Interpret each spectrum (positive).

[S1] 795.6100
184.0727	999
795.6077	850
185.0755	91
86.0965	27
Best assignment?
Probably PC O-38:5, C46H84NO7P, as [M+H]+. The selected precursor is its M+1 isotope peak. Confidence 0.90. Observed at 232 s.

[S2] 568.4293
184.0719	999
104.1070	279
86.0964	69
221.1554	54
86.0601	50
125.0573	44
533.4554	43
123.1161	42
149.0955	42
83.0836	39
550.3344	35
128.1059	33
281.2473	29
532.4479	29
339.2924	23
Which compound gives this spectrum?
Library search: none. No formula scored well. Fragments with one fitting formula: 104.1070 C5H14NO+, 86.0964 C5H12N+, 86.0601 C4H8NO+. Often a marker: 104.1070 (choline); isomers are possible. Observed at 59 s.

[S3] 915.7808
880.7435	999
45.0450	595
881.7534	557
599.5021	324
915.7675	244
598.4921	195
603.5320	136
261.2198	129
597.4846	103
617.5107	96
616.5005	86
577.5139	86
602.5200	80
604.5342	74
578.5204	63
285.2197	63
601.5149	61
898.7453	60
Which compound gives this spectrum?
Best ion formula, uncertain: C57H104NO7+. The selected precursor is its M+1 isotope peak. Observed at 52 s.

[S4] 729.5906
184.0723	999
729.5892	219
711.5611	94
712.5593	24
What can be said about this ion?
Probably SM 36:2;O2, C41H81N2O6P, as [M+H]+. Confidence 0.89. Observed at 185 s.
Fragment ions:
184.0723 = C5H15NO4P+
729.5892 = C41H82N2O6P+ (precursor)

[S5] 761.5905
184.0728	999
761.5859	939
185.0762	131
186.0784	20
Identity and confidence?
Probably PC 34:1, C42H82NO8P, as [M+H]+. The selected precursor is its M+1 isotope peak. Confidence 0.84. Observed at 207 s.

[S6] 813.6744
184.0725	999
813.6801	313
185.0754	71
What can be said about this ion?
Probably SM 42:3;O2, C47H91N2O6P, as [M+H]+. The selected precursor is its M+2 isotope peak. Confidence 0.89. Observed at 75 s.

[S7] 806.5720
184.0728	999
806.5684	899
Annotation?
Likely formula C46H80NO8P ([M+H]+, ion C46H81NO8P+). This scan alone may not settle the call. Confidence 0.86. Observed at 209 s.
Fragment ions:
184.0728 = C5H15NO4P+
806.5684 = C46H81NO8P+ (precursor)

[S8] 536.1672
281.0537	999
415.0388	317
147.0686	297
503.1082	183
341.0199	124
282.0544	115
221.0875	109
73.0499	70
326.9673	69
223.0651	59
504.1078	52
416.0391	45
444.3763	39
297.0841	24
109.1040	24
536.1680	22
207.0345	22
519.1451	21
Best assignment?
Reads as siloxane background ion. Confidence 0.95. Observed at 54 s.

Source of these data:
Sample origin: Homo sapiens
Mass spectrometer: 6545 Q-TOF LC/MS
Study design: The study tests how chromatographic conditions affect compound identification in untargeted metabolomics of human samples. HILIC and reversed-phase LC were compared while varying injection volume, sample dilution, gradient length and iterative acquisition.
This injection: dose: 15 uL injection
Title: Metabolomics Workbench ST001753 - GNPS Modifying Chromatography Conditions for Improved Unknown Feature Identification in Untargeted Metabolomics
